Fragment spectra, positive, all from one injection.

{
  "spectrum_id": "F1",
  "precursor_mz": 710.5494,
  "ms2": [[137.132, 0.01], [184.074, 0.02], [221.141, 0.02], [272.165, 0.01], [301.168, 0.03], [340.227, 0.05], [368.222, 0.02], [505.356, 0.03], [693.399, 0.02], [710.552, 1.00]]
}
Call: Candidate ion formulas, none certain: C41H77NO6P+ (86% of fragment height). Retention 17.2 min.

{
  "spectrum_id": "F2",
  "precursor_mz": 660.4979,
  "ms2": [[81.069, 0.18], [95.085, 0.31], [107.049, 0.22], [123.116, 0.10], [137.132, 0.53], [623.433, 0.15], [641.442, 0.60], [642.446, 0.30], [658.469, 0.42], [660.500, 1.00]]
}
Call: Tentative composition C43H66NO4+. A better scan would help confirm this. Retention 17.3 min.
Peaks: 660.500 C43H66NO4+ (precursor) | 123.116 C9H15+ | 107.049 C7H7O+ | 95.085 C7H11+ | 81.069 C6H9+

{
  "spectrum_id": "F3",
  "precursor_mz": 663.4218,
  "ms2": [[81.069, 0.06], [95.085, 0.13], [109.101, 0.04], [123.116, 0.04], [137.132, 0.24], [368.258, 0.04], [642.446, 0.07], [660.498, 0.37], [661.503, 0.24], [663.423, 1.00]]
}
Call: Small ions: 109.101 C8H13+. Retention 17.3 min.

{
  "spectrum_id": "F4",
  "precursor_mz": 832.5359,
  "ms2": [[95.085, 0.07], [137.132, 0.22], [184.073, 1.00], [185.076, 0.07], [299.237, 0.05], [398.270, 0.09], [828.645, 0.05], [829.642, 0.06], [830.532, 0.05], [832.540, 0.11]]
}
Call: Small ions: 95.085 C7H11+. Retention 17.4 min.

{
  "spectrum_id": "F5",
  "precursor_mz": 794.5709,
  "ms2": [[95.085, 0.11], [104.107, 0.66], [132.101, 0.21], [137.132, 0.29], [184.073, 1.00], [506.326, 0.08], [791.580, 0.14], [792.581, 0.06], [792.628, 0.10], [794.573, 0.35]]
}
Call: Tentative composition C43H82NNaO8P+. This ion alone may not settle the call. Retention 17.5 min.
Peaks: 794.573 C43H82NNaO8P+ (precursor) | 506.326 C25H49NO7P+ | 132.101 C6H14NO2+ | 104.107 C5H14NO+ | 95.085 C7H11+

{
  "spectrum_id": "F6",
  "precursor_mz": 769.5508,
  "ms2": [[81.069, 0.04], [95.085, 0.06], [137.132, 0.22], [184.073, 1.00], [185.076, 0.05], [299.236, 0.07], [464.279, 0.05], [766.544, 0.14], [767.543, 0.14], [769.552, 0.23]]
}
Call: Small ions: 95.085 C7H11+. Retention 17.6 min.

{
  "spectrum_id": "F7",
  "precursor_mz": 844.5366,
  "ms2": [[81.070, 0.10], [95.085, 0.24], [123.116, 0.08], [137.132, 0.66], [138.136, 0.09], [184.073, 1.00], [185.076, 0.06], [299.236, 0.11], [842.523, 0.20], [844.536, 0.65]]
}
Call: Small ions: 95.085 C7H11+, 81.070 C6H9+. Retention 17.6 min.

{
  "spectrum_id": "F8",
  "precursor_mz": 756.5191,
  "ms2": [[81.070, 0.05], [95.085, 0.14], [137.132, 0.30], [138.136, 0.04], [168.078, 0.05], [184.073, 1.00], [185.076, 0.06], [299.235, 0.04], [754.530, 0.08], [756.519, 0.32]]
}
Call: Candidate ion formulas, none certain: C48H70NO6+ (83% of fragment height). Small ions: 95.085 C7H11+. Retention 17.6 min.

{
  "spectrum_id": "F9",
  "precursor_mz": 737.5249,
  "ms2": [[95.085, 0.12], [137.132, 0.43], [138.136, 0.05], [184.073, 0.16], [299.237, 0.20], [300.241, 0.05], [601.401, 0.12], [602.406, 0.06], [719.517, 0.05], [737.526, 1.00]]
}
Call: Candidate ion formulas, none certain: C48H69N2O4+ (89% of fragment height). Neutral losses: H2O to 719.517. Small ions: 95.085 C7H11+. Retention 17.7 min.

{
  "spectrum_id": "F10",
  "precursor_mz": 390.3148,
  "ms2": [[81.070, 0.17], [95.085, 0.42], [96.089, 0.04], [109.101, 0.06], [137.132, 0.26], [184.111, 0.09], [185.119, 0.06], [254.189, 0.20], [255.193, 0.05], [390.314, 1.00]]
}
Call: Candidate ion formulas, none certain: C28H40N+ (87% of fragment height). Under C28H40N+: peaks explained: 254.189 C18H24N+, 184.111 C13H14N+, 109.101 C8H13+, 95.085 C7H11+, 81.070 C6H9+. Retention 17.7 min.

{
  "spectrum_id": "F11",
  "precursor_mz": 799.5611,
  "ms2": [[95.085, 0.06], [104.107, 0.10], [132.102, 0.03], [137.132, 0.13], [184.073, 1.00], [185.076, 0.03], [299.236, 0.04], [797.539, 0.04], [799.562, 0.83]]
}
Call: Small ions: 104.107 C5H14NO+, 95.085 C7H11+. Retention 17.9 min.

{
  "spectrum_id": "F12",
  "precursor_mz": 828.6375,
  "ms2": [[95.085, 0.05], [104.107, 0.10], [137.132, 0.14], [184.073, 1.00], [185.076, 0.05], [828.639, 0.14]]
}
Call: Small ions: 104.107 C5H14NO+, 95.085 C7H11+. Retention 18.0 min.

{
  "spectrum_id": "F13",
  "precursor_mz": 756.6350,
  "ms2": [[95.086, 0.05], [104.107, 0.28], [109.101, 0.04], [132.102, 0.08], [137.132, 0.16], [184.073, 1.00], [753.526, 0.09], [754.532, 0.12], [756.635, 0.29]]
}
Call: Small ions: 104.107 C5H14NO+, 95.086 C7H11+. Retention 18.0 min.

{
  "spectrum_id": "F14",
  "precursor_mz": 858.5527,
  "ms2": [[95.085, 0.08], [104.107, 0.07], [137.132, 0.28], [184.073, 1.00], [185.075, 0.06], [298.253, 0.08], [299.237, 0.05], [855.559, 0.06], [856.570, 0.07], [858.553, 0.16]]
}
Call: Small ions: 104.107 C5H14NO+, 95.085 C7H11+. Retention 18.0 min.

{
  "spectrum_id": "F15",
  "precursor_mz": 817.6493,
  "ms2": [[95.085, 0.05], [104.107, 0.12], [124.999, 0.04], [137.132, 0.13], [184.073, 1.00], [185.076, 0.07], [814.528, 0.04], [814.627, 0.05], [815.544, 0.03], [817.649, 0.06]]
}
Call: Small ions: 104.107 C5H14NO+. Retention 18.0 min.

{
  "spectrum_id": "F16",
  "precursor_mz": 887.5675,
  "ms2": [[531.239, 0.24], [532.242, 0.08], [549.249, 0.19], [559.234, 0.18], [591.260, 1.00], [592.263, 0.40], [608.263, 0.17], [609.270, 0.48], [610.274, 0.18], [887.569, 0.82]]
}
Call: Tentative composition C55H75N4O6+. This spectrum alone may not be enough to confirm it. Retention 18.1 min.
Ranked candidates for C55H74N4O6 [M+H]+: Bacteriochlorophyll B, CC=C1c2cc3[nH]c4c(c3C)C(=O)C(C(=O)OC)c4c3nc(cc4[nH]c(cc(n2)C1C)c(C(C)=O)c4C)C(C)C3CCC(=O)OCC=C(C)CCCC(C)CCCC(C)CCCC(C)C (10%) | C=Cc1c2[nH]c(c1C)C=C1NC(=C3c4[nH]c(c(C)c4C(=O)C3C(=O)OC)C=c3[nH]c(c(C=O)c3CC)=C2)C(CCC(=O)OCC=C(C)CCCC(C)CCCC(C)CCCC(C)C)C1C (3%) | not listed (87%)
Peaks: 887.569 C55H75N4O6+ (precursor) | 609.270 C35H37N4O6+ | 591.260 C35H35N4O5+ | 559.234 C34H31N4O4+ | 549.249 C33H33N4O4+ | 531.239 C33H31N4O3+

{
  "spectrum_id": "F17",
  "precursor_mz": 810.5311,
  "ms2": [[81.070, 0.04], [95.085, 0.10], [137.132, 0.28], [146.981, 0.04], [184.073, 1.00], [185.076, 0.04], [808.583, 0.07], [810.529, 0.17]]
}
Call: Small ions: 95.085 C7H11+. Retention 18.1 min.

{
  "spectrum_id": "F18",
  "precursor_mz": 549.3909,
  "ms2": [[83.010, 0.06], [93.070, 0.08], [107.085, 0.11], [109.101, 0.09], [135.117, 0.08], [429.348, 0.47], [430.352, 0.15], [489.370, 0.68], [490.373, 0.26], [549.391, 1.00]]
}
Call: Tentative composition C34H54NaO4+. Retention 18.2 min.
Peaks: 549.391 C34H54NaO4+ (precursor) | 489.370 C32H50NaO2+ loss of C2H4O2 | 135.117 C10H15+ | 109.101 C8H13+ | 107.085 C8H11+ | 93.070 C7H9+ | 83.010 C2H4NaO2+

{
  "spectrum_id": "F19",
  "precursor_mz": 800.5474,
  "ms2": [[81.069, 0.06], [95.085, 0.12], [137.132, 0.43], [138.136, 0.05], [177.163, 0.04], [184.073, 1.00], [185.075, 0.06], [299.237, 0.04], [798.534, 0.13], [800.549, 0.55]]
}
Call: Small ions: 95.085 C7H11+. Retention 18.2 min.

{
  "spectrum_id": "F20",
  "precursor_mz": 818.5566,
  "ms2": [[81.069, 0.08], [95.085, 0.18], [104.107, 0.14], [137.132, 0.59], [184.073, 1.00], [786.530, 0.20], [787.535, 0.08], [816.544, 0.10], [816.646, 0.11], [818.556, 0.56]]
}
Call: Neutral losses: CH4O to 786.530. Small ions: 104.107 C5H14NO+, 95.085 C7H11+, 81.069 C6H9+. Retention 18.2 min.

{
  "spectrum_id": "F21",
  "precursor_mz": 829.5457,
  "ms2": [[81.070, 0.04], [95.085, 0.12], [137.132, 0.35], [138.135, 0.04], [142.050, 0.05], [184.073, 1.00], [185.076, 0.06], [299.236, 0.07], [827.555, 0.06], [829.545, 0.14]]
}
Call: Small ions: 142.050 C6H8NO3+, 95.085 C7H11+. Retention 18.2 min.

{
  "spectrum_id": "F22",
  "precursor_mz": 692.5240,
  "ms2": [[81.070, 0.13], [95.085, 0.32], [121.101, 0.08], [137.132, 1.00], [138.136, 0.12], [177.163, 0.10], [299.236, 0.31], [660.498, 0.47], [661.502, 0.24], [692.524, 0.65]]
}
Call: Candidate ion formulas, none certain: C44H70NO5+ (88% of fragment height). Neutral losses: CH4O to 660.498. Small ions: 121.101 C9H13+, 95.085 C7H11+, 81.070 C6H9+. Retention 18.3 min.

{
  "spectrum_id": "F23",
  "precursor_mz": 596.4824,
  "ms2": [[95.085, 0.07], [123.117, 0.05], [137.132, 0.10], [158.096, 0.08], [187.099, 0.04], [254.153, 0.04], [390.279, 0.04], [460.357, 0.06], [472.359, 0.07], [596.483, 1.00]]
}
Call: Candidate ion formulas, none certain: C42H62NO+ (96% of fragment height). Small ions: 158.096 C11H12N+, 123.117 C9H15+, 95.085 C7H11+. Retention 20.1 min.

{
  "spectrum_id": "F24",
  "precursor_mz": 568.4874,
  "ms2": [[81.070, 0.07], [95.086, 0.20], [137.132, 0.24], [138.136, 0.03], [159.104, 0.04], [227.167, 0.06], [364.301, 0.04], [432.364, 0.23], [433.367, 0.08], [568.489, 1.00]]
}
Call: Candidate ion formulas, none certain: C41H62N+ (94% of fragment height). Top candidate: [M+H]+ of C41H61N. Under C41H62N+: main product ions: 432.364 C31H46N+, 364.301 C26H38N+, 95.086 C7H11+, 81.070 C6H9+. Retention 20.8 min.

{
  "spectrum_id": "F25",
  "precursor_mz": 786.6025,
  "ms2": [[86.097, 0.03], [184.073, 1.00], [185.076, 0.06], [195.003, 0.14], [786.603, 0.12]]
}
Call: Tentative composition C44H85NO8P+. Likely class: Glycerophospholipids. A better scan would help confirm this. Retention 21.6 min.
Peaks: 786.603 C44H85NO8P+ (precursor) | 184.073 C5H15NO4P+

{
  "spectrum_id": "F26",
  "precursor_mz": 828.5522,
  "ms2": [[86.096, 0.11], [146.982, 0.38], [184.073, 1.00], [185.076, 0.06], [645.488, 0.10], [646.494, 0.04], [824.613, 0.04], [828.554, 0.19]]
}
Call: Likely the lipid PC 40:9 (C48H78NO8P, [M+H]+). Retention 21.7 min.
Peaks: 828.554 C48H79NO8P+ (precursor) | 184.073 C5H15NO4P+ | 86.096 C5H12N+

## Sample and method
Source: Dictyonella (sponge)
Run details: method: C18 reversed phase, positive ESI, Bruker ImpactII Qq-TOF; extract: dichloromethane-methanol (1:1); material: frozen sponge tissue; setting: Solomon Islands
Project: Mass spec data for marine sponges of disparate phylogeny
Keywords: Marine sponge, Natural products
Repository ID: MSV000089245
